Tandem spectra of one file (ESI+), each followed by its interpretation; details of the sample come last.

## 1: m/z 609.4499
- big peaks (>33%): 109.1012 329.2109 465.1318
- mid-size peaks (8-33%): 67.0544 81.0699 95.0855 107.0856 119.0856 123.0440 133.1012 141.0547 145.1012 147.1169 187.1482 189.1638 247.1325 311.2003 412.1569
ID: Ion formula probably C39H61O5+. This scan alone may not settle the call. Estimated probability 0.62. It comes off at 576 s.
Peak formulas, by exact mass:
  m/z 67.0544 C5H7+
  m/z 81.0699 C6H9+
  m/z 95.0855 C7H11+
  m/z 107.0856 C8H11+
  m/z 109.1012 C8H13+
  m/z 119.0856 C9H11+
  m/z 123.0440 C7H7O2+
  m/z 141.0547 C7H9O3+
  m/z 145.1012 C11H13+
  m/z 147.1169 C11H15+
  m/z 187.1482 C14H19+
  m/z 189.1638 C14H21+
  m/z 247.1325 C15H19O3+
  m/z 311.2003 C21H27O2+
  m/z 329.2109 C21H29O3+

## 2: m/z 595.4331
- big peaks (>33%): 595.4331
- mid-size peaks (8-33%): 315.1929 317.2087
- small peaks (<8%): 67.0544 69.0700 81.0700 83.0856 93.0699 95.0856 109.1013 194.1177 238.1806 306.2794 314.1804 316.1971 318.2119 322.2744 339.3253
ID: Ion formula probably C36H60NaO5+. Estimated probability 0.59. It comes off at 577 s.
Peak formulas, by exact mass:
  m/z 67.0544 C5H7+
  m/z 69.0700 C5H9+
  m/z 81.0700 C6H9+
  m/z 83.0856 C6H11+
  m/z 93.0699 C7H9+
  m/z 95.0856 C7H11+
  m/z 109.1013 C8H13+
  m/z 315.1929 C18H28NaO3+
  m/z 317.2087 C18H30NaO3+
  m/z 339.3253 C22H43O2+
  m/z 595.4331 C36H60NaO5+ precursor

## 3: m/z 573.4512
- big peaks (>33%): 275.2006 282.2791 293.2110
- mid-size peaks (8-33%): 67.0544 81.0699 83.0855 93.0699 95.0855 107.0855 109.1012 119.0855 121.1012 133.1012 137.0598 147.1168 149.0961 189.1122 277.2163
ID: Ion formula probably C36H61O5+. This ion alone may not settle the call. Estimated probability 0.73. It comes off at 577 s.
Peak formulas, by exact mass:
  m/z 67.0544 C5H7+
  m/z 81.0699 C6H9+
  m/z 83.0855 C6H11+
  m/z 93.0699 C7H9+
  m/z 95.0855 C7H11+
  m/z 107.0855 C8H11+
  m/z 109.1012 C8H13+
  m/z 119.0855 C9H11+
  m/z 137.0598 C8H9O2+
  m/z 147.1168 C11H15+
  m/z 149.0961 C10H13O+
  m/z 189.1122 C9H17O4+
  m/z 275.2006 C18H27O2+
  m/z 277.2163 C18H29O2+
  m/z 293.2110 C18H29O3+

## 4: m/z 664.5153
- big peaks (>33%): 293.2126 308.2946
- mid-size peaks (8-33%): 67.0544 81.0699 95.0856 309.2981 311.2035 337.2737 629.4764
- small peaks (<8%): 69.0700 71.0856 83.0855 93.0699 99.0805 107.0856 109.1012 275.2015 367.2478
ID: Ion formula probably C39H70NO7+. This scan alone may not settle the call. Estimated probability 0.79. It comes off at 577 s.
Peak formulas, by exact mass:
  m/z 67.0544 C5H7+
  m/z 69.0700 C5H9+
  m/z 71.0856 C5H11+
  m/z 81.0699 C6H9+
  m/z 83.0855 C6H11+
  m/z 93.0699 C7H9+
  m/z 95.0856 C7H11+
  m/z 99.0805 C6H11O+
  m/z 107.0856 C8H11+
  m/z 109.1012 C8H13+
  m/z 275.2015 C18H27O2+
  m/z 308.2946 C20H38NO+
  m/z 337.2737 C21H37O3+
  m/z 367.2478 C21H35O5+
  m/z 629.4764 C39H65O6+ (loss of H2O + NH3)

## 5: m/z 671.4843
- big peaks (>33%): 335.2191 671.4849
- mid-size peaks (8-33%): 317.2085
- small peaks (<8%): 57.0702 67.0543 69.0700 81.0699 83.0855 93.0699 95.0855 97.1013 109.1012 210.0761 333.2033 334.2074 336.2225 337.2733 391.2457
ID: Ion formula probably C39H68NaO7+. It comes off at 579 s.
Peak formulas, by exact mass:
  m/z 57.0702 C4H9+
  m/z 67.0543 C5H7+
  m/z 69.0700 C5H9+
  m/z 81.0699 C6H9+
  m/z 83.0855 C6H11+
  m/z 93.0699 C7H9+
  m/z 95.0855 C7H11+
  m/z 97.1013 C7H13+
  m/z 109.1012 C8H13+
  m/z 317.2085 C18H30NaO3+
  m/z 333.2033 C18H30NaO4+
  m/z 335.2191 C18H32NaO4+
  m/z 337.2733 C21H37O3+
  m/z 391.2457 C21H36NaO5+
  m/z 671.4849 C39H68NaO7+ precursor

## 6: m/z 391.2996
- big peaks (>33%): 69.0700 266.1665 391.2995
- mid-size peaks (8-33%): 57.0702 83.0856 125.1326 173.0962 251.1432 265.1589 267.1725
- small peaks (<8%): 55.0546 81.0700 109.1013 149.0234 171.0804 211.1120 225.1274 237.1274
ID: Formula candidates: C28H39O+, score 0.80. If C28H39O+: peaks explained: 265.1589 C19H21O+, 251.1432 C18H19O+, 237.1274 C17H17O+, 225.1274 C16H17O+, 211.1120 C15H15O+, 173.0962 C12H13O+, 171.0804 C12H11O+, 125.1326 C9H17+, 83.0856 C6H11+, 81.0700 C6H9+, 69.0700 C5H9+, 57.0702 C4H9+. It comes off at 579 s.

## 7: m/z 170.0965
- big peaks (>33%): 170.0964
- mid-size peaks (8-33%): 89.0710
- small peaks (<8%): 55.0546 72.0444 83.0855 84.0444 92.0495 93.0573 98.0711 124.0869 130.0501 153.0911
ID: The ion is C12H12N+. It comes off at 580 s.

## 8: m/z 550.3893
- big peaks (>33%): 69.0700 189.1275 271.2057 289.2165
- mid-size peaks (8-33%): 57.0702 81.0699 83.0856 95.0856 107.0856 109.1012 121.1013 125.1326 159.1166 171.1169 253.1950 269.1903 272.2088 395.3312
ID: Ion formula probably C28H57NO7P+. The call may need more than this one scan. Estimated probability 0.56. It comes off at 581 s.
Peak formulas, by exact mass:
  m/z 57.0702 C4H9+
  m/z 69.0700 C5H9+
  m/z 81.0699 C6H9+
  m/z 83.0856 C6H11+
  m/z 95.0856 C7H11+
  m/z 107.0856 C8H11+
  m/z 109.1012 C8H13+
  m/z 125.1326 C9H17+
  m/z 159.1166 C12H15+
  m/z 171.1169 C13H15+
  m/z 189.1275 C13H17O+
  m/z 253.1950 C19H25+
  m/z 269.1903 C19H25O+
  m/z 271.2057 C19H27O+
  m/z 289.2165 C19H29O2+

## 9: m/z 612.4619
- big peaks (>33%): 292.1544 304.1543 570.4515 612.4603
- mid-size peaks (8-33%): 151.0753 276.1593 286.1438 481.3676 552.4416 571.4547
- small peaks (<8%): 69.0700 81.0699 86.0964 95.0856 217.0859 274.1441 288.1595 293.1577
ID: Precursor loses C2H2O to 570.4515, C2H4O2 to 552.4416. Formula candidates: C38H62NO5+, score 0.78. If C38H62NO5+: fragments: 570.4515 C36H60NO4+, 552.4416 C36H58NO3+, 481.3676 C32H49O3+, 304.1543 C17H22NO4+, 292.1544 C16H22NO4+, 288.1595 C17H22NO3+, 286.1438 C17H20NO3+, 276.1593 C16H22NO3+, 274.1441 C16H20NO3+, 217.0859 C13H13O3+, 151.0753 C9H11O2+, 95.0856 C7H11+, 81.0699 C6H9+, 69.0700 C5H9+. It comes off at 582 s.

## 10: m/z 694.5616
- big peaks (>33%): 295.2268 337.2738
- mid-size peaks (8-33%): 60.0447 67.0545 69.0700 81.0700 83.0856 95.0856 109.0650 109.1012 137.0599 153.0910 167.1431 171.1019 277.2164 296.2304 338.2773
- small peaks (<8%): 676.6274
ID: Formula candidates: C41H76NO7+, score 0.87. Top candidate: [M+H]+ of C41H75NO7. If C41H76NO7+: fragment formulas: 337.2738 C21H37O3+, 295.2268 C18H31O3+, 277.2164 C18H29O2+, 171.1019 C9H15O3+, 167.1431 C11H19O+, 153.0910 C9H13O2+, 137.0599 C8H9O2+, 109.1012 C8H13+, 109.0650 C7H9O+, 95.0856 C7H11+, 83.0856 C6H11+, 81.0700 C6H9+, 69.0700 C5H9+, 67.0545 C5H7+, 60.0447 C2H6NO+. It comes off at 582 s.

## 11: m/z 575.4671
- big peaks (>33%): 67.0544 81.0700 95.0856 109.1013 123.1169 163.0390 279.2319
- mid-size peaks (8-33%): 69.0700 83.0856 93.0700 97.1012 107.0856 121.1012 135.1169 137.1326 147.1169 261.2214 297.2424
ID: Ion formula probably C36H63O5+. This scan alone may not settle the call. Estimated probability 0.84. It comes off at 582 s.
Peak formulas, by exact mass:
  m/z 67.0544 C5H7+
  m/z 69.0700 C5H9+
  m/z 81.0700 C6H9+
  m/z 83.0856 C6H11+
  m/z 93.0700 C7H9+
  m/z 95.0856 C7H11+
  m/z 97.1012 C7H13+
  m/z 107.0856 C8H11+
  m/z 109.1013 C8H13+
  m/z 123.1169 C9H15+
  m/z 135.1169 C10H15+
  m/z 137.1326 C10H17+
  m/z 147.1169 C11H15+
  m/z 163.0390 C9H7O3+
  m/z 261.2214 C18H29O+
  m/z 279.2319 C18H31O2+
  m/z 297.2424 C18H33O3+

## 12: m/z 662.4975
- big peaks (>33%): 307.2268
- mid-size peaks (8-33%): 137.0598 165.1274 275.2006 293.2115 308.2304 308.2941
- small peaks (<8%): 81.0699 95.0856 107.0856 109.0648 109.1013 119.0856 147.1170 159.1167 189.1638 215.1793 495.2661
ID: Small ions: 165.1274 C11H17O+, 137.0598 C8H9O2+, 109.0648 C7H9O+, 81.0699 C6H9+. Formula candidates: C39H68NO7+, score 0.28. It comes off at 582 s.

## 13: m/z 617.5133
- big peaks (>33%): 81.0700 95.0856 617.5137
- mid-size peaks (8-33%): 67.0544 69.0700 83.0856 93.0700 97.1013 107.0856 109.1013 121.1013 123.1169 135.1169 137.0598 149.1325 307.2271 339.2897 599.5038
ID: Ion formula probably C39H69O5+. Estimated probability 0.70. It comes off at 584 s.
Peak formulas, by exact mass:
  m/z 67.0544 C5H7+
  m/z 69.0700 C5H9+
  m/z 81.0700 C6H9+
  m/z 83.0856 C6H11+
  m/z 93.0700 C7H9+
  m/z 95.0856 C7H11+
  m/z 97.1013 C7H13+
  m/z 107.0856 C8H11+
  m/z 109.1013 C8H13+
  m/z 123.1169 C9H15+
  m/z 135.1169 C10H15+
  m/z 137.0598 C8H9O2+
  m/z 149.1325 C11H17+
  m/z 307.2271 C19H31O3+
  m/z 339.2897 C21H39O3+
  m/z 599.5038 C39H67O4+ (loss of H2O)
  m/z 617.5137 C39H69O5+ precursor

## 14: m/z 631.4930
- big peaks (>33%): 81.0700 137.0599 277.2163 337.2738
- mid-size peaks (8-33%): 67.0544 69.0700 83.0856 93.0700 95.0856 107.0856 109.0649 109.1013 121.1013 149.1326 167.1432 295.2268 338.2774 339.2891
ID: Ion formula probably C39H67O6+. It comes off at 584 s.
Peak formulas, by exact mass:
  m/z 67.0544 C5H7+
  m/z 69.0700 C5H9+
  m/z 81.0700 C6H9+
  m/z 83.0856 C6H11+
  m/z 93.0700 C7H9+
  m/z 95.0856 C7H11+
  m/z 107.0856 C8H11+
  m/z 109.0649 C7H9O+
  m/z 109.1013 C8H13+
  m/z 137.0599 C8H9O2+
  m/z 149.1326 C11H17+
  m/z 167.1432 C11H19O+
  m/z 277.2163 C18H29O2+
  m/z 295.2268 C18H31O3+
  m/z 337.2738 C21H37O3+
  m/z 339.2891 C21H39O3+

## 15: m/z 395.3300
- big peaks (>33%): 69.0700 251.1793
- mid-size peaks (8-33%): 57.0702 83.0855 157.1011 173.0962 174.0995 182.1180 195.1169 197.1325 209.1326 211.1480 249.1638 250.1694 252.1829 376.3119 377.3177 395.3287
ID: Ion formula probably C28H43O+. This scan alone may not settle the call. Estimated probability 0.90. It comes off at 585 s.
Possible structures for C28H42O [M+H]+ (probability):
  0.26 CC(C)C(C)C=CC(C)C1CCC2C3C=CC4=CC(=O)CCC4(C)C3CCC12C
  0.08 CC(C)C(C)C=CC(C)C1CCC2C1CCC1C3(C)CCC(=O)C=C3C=CC21C
  0.66 other
Peak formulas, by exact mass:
  m/z 57.0702 C4H9+
  m/z 69.0700 C5H9+
  m/z 83.0855 C6H11+
  m/z 157.1011 C12H13+
  m/z 173.0962 C12H13O+
  m/z 195.1169 C15H15+
  m/z 197.1325 C15H17+
  m/z 209.1326 C16H17+
  m/z 211.1480 C16H19+
  m/z 251.1793 C19H23+
  m/z 376.3119 C28H40+•
  m/z 395.3287 C28H43O+ precursor

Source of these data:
Species: Alternaria
Instrument: Q Exactive
Sample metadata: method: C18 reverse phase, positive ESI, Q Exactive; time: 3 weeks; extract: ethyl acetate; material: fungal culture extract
Title: Chemical and Genetic Fungal Diversity
Keywords: LCMS, ALTERNARIA
Repository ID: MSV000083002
